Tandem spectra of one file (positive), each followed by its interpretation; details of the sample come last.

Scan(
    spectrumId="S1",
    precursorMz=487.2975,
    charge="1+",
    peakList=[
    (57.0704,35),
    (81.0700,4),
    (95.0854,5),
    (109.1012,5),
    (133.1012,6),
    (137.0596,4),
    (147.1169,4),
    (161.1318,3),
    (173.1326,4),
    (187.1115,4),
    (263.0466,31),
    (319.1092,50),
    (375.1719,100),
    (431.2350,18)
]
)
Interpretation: Best ion formula, uncertain: C29H44O4P+. Estimated probability 0.66. tR 7.3 min.
Peaks:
- m/z 431.2350 C25H36O4P+ (loss of C4H8)
- m/z 375.1719 C21H28O4P+
- m/z 319.1092 C17H20O4P+
- m/z 263.0466 C13H12O4P+
- m/z 187.1115 C13H15O+
- m/z 109.1012 C8H13+
- m/z 95.0854 C7H11+
- m/z 57.0704 C4H9+
Ranked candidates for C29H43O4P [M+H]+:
- CC(C)(C)c1cc2c(c(C(C)(C)C)c1)OP(=O)(O)Oc1c(cc(C(C)(C)C)cc1C(C)(C)C)C2, p=0.30
- COP1(=O)Oc2c(cc(C(C)(C)C)cc2C(C)(C)C)-c2cc(C(C)(C)C)cc(C(C)(C)C)c2O1, p=0.05
- CC(C)(C)c1ccc2c(C(C)(C)C)c1Cc1c(C(C)(C)C)ccc(c1C(C)(C)C)OP(=O)(O)O2, p=0.04
- CC(C)(C)c1cc(C(C)(C)C)c2cc1Cc1cc(c(C(C)(C)C)cc1C(C)(C)C)OP(=O)(O)O2, p=0.04
- other, p=0.57

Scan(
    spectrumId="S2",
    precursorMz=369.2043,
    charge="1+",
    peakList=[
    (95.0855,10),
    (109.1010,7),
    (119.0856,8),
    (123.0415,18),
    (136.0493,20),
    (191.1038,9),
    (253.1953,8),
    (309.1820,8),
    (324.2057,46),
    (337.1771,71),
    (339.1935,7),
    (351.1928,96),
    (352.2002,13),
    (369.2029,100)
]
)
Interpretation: C21H30NaO4+; most likely C21H30O4 as [M+Na]+. No structure assigned. Estimated probability 0.77. tR 7.0 min.
Peaks:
- m/z 369.2029 C21H30NaO4+ precursor
- m/z 352.2002 C21H29NaO3+•
- m/z 351.1928 C21H28NaO3+ (loss of H2O)
- m/z 339.1935 C20H28NaO3+ (loss of CH2O)
- m/z 337.1771 C20H26NaO3+ (loss of CH4O)
- m/z 324.2057 C20H29NaO2+•
- m/z 309.1820 C19H26NaO2+ (loss of C2H4O2)
- m/z 253.1953 C19H25+
- m/z 191.1038 C10H16NaO2+
- m/z 123.0415 C5H8NaO2+
- m/z 119.0856 C9H11+
- m/z 109.1010 C8H13+
- m/z 95.0855 C7H11+

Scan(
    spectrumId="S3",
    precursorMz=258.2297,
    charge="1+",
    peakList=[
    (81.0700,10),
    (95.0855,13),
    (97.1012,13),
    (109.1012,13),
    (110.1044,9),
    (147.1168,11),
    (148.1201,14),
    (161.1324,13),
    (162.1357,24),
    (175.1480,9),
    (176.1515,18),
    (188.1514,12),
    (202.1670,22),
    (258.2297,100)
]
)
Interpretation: The ion is C19H29+. The selected precursor is its M+1 isotope peak. tR 7.4 min.

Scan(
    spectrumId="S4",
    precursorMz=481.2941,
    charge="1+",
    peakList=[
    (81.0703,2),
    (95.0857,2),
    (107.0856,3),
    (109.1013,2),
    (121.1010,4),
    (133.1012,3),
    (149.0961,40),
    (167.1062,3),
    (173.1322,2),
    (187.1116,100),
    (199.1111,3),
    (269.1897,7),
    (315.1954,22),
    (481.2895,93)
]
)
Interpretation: Best ion formula, uncertain: C28H42NaO5+. Another ion of the same compound would help confirm this. Estimated probability 0.59. tR 7.2 min.
Peaks:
- m/z 481.2895 C28H42NaO5+ precursor
- m/z 315.1954 C20H27O3+
- m/z 269.1897 C19H25O+
- m/z 187.1116 C13H15O+
- m/z 149.0961 C10H13O+

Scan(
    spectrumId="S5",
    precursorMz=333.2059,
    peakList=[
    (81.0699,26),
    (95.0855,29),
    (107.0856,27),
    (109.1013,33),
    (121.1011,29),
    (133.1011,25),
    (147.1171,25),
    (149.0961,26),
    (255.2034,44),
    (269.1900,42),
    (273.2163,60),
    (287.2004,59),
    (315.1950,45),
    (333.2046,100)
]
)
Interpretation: The ion is C20H29O4+. Estimated probability 1.00. tR 7.1 min.
Peaks:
- m/z 333.2046 C20H29O4+ precursor
- m/z 315.1950 C20H27O3+ (loss of H2O)
- m/z 287.2004 C19H27O2+ (loss of CH2O2)
- m/z 269.1900 C19H25O+ (loss of CH2O2 + H2O)
- m/z 149.0961 C10H13O+
- m/z 109.1013 C8H13+
- m/z 107.0856 C8H11+
- m/z 95.0855 C7H11+
- m/z 81.0699 C6H9+

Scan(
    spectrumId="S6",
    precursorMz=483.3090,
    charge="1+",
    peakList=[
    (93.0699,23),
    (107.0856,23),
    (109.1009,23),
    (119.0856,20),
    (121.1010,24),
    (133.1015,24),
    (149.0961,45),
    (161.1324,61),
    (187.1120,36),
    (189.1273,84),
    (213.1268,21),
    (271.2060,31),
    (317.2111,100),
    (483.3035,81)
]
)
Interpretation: Formula candidates: C30H43O5+, score 0.75. If C30H43O5+: fragment formulas: 317.2111 C20H29O3+, 271.2060 C19H27O+, 213.1268 C15H17O+, 189.1273 C13H17O+, 187.1120 C13H15O+, 161.1324 C12H17+, 149.0961 C10H13O+, 119.0856 C9H11+, 109.1009 C8H13+, 107.0856 C8H11+, 93.0699 C7H9+. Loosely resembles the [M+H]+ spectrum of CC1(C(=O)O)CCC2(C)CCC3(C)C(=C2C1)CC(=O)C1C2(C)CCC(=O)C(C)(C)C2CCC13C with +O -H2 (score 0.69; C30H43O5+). tR 7.2 min.

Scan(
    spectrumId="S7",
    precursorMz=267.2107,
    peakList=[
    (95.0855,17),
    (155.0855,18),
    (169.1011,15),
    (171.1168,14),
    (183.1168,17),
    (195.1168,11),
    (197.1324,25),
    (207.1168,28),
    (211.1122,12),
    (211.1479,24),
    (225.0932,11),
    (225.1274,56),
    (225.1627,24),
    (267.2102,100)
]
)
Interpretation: The ion is C20H27+. Estimated probability 1.00. tR 7.2 min.
Peaks:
- m/z 267.2102 C20H27+ precursor
- m/z 211.1479 C16H19+ (loss of C4H8)
- m/z 197.1324 C15H17+ (loss of C5H10)
- m/z 195.1168 C15H15+ (loss of C5H12)
- m/z 183.1168 C14H15+ (loss of C6H12)
- m/z 171.1168 C13H15+ (loss of C7H12)
- m/z 169.1011 C13H13+ (loss of C7H14)
- m/z 155.0855 C12H11+
- m/z 95.0855 C7H11+

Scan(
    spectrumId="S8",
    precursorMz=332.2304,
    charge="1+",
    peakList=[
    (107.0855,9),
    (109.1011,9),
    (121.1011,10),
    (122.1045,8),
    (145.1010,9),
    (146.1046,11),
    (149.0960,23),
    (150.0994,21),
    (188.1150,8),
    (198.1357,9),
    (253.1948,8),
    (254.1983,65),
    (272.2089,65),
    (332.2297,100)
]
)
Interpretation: Precursor loses C2H4O2 to 272.2089. Low-mass fragments fit 149.0960 C10H13O+, 109.1011 C8H13+, 107.0855 C8H11+. tR 7.1 min.

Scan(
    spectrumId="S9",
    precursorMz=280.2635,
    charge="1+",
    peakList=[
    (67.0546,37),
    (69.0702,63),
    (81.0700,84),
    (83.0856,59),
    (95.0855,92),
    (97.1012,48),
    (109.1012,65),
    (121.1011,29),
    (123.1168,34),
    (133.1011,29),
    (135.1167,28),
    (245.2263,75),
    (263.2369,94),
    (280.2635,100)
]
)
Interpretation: The ion is C18H34NO+. Class: Fatty Acyls. Estimated probability 1.00. tR 7.4 min.
Peaks:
- m/z 280.2635 C18H34NO+ precursor
- m/z 263.2369 C18H31O+ (loss of NH3)
- m/z 245.2263 C18H29+ (loss of H2O + NH3)
- m/z 135.1167 C10H15+
- m/z 123.1168 C9H15+
- m/z 109.1012 C8H13+
- m/z 97.1012 C7H13+
- m/z 95.0855 C7H11+
- m/z 83.0856 C6H11+
- m/z 81.0700 C6H9+
- m/z 69.0702 C5H9+
- m/z 67.0546 C5H7+

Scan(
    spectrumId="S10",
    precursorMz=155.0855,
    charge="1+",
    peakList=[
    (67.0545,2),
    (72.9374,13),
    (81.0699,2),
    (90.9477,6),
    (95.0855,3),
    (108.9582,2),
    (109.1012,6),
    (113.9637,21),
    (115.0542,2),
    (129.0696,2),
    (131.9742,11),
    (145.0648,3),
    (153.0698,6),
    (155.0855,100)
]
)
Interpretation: The ion is C12H11+. Possibly formed in the source. tR 7.3 min.

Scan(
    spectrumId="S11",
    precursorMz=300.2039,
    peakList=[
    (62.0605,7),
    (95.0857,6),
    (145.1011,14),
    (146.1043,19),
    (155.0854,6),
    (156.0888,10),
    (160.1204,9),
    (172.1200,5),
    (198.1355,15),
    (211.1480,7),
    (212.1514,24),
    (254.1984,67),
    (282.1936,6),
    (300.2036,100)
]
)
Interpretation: The ion is C20H27O2+. The selected precursor is its M+1 isotope peak. tR 7.3 min.

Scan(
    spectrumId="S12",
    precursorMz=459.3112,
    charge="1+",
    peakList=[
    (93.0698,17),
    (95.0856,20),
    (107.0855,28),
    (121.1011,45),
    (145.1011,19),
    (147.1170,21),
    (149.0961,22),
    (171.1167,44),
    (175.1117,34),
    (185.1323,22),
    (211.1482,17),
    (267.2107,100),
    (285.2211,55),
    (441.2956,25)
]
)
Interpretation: Best ion formula, uncertain: C28H43O5+. Estimated probability 0.67. tR 7.2 min.
Peaks:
- m/z 285.2211 C20H29O+
- m/z 267.2107 C20H27+
- m/z 211.1482 C16H19+
- m/z 185.1323 C14H17+
- m/z 175.1117 C12H15O+
- m/z 171.1167 C13H15+
- m/z 149.0961 C10H13O+
- m/z 107.0855 C8H11+
- m/z 95.0856 C7H11+
- m/z 93.0698 C7H9+

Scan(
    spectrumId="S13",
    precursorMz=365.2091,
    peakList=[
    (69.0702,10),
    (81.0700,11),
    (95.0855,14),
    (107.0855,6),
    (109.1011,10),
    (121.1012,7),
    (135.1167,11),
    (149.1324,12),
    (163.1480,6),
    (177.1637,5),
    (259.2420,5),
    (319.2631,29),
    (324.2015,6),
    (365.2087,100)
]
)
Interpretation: Best ion formula, uncertain: C22H30NaO3+. Estimated probability 0.62. tR 7.1 min.
Peaks:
- m/z 365.2087 C22H30NaO3+ precursor
- m/z 177.1637 C13H21+
- m/z 163.1480 C12H19+
- m/z 149.1324 C11H17+
- m/z 135.1167 C10H15+
- m/z 109.1011 C8H13+
- m/z 107.0855 C8H11+
- m/z 95.0855 C7H11+
- m/z 81.0700 C6H9+
- m/z 69.0702 C5H9+

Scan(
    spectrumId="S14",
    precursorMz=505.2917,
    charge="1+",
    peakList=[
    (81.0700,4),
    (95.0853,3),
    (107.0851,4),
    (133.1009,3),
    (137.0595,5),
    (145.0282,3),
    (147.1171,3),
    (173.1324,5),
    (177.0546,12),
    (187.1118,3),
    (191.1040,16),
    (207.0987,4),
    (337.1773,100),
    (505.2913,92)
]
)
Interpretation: Unknown. tR 7.0 min.

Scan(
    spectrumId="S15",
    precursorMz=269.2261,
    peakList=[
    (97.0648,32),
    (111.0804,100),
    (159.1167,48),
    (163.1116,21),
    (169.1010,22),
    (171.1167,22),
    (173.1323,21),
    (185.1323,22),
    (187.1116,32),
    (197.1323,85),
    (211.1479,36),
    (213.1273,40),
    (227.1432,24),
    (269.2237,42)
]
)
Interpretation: Best ion formula, uncertain: C20H29+. Estimated probability 0.68. tR 7.2 min.
Peaks:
- m/z 269.2237 C20H29+ precursor
- m/z 211.1479 C16H19+ (loss of C4H10)
- m/z 197.1323 C15H17+ (loss of C5H12)
- m/z 185.1323 C14H17+ (loss of C6H12)
- m/z 173.1323 C13H17+ (loss of C7H12)
- m/z 171.1167 C13H15+ (loss of C7H14)
- m/z 169.1010 C13H13+

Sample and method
Source given for the study: environmental samples
MS platform: Q Exactive
Run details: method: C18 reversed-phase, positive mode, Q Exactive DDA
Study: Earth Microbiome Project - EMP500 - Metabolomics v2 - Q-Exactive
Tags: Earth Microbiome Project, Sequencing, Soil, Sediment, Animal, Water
